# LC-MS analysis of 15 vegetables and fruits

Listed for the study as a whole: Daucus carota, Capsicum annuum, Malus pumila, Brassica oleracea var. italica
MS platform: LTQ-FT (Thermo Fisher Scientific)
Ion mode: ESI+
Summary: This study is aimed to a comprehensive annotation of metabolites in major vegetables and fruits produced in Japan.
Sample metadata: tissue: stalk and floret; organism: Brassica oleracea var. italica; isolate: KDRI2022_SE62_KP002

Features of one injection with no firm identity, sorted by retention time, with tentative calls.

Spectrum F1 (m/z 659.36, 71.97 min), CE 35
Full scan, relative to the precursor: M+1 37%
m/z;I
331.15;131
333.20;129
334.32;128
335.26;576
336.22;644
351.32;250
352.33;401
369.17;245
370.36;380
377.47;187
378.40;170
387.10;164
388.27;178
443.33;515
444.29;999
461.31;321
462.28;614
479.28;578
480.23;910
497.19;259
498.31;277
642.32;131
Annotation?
Tentative composition C33H55O13+. This spectrum alone may not be enough to confirm it.

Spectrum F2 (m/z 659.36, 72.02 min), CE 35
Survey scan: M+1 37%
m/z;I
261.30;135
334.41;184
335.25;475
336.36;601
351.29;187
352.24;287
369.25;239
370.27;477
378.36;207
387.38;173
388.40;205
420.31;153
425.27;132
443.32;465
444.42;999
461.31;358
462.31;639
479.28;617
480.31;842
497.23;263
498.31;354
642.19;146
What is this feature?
Tentative composition C33H55O13+. This spectrum alone may not be enough to confirm it.

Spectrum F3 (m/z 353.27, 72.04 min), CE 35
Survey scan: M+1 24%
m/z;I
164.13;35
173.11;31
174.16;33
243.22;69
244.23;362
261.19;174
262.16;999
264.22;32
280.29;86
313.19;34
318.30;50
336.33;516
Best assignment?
Tentative composition C21H37O4+. This spectrum alone may not be enough to confirm it.

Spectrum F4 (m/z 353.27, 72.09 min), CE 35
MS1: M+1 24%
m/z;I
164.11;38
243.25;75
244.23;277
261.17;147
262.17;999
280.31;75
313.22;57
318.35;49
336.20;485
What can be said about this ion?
Tentative composition C21H37O4+. This spectrum alone may not be enough to confirm it.

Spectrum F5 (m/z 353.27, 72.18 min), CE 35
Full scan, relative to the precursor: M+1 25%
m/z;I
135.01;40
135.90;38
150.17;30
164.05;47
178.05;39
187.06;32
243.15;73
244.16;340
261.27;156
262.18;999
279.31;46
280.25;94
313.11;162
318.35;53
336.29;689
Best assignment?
Tentative composition C21H37O4+. This spectrum alone may not be enough to confirm it.

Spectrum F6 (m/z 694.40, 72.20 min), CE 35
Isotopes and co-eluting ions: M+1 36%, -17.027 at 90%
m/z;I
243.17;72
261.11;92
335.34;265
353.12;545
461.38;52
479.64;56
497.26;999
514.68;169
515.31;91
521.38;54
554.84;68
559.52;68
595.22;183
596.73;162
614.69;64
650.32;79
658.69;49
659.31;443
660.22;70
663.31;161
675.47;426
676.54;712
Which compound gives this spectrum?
Tentative composition C33H60NO14+. This spectrum alone may not be enough to confirm it.

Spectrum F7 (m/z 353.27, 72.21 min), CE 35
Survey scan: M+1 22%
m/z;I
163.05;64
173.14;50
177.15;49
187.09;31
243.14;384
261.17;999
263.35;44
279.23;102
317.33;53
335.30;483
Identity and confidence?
Tentative composition C21H37O4+. This spectrum alone may not be enough to confirm it.

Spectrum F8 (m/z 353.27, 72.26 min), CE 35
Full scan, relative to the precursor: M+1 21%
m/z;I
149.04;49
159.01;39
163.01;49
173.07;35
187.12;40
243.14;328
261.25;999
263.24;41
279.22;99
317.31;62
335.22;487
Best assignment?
Tentative composition C21H37O4+. This spectrum alone may not be enough to confirm it.

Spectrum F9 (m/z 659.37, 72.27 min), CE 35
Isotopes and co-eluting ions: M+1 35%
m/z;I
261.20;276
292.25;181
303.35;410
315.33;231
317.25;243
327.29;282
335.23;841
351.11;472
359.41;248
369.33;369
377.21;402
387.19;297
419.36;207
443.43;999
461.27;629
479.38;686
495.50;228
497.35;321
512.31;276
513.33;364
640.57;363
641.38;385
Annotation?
Tentative composition C33H55O13+. This spectrum alone may not be enough to confirm it.

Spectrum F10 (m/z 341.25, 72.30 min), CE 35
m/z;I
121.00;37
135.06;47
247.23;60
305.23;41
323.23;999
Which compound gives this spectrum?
Tentative composition C23H33O2+. This spectrum alone may not be enough to confirm it.

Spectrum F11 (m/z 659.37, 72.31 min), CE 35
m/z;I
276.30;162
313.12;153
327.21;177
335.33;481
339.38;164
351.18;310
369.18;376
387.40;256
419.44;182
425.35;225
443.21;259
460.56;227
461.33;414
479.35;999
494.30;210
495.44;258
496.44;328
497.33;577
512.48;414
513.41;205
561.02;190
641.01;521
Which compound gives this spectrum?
Tentative composition C33H55O13+. This spectrum alone may not be enough to confirm it.

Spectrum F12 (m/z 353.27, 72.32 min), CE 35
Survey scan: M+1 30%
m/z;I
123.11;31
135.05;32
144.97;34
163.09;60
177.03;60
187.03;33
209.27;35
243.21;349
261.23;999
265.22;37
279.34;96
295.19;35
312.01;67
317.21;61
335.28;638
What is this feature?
Tentative composition C21H37O4+. This spectrum alone may not be enough to confirm it.

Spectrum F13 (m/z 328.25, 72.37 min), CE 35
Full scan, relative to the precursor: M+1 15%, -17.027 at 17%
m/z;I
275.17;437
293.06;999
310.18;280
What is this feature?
Tentative composition C18H34NO4+. This spectrum alone may not be enough to confirm it.

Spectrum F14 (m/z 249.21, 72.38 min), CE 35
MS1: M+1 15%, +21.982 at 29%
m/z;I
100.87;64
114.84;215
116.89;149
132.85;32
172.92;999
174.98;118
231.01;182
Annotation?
Tentative composition C13H29O4+. This spectrum alone may not be enough to confirm it.

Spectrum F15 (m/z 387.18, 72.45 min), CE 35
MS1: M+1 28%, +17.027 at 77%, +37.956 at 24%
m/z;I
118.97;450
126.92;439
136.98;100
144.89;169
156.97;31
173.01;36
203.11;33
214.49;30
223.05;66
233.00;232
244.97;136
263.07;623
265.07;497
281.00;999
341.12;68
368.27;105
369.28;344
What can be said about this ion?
Tentative composition C22H27O6+. This spectrum alone may not be enough to confirm it.
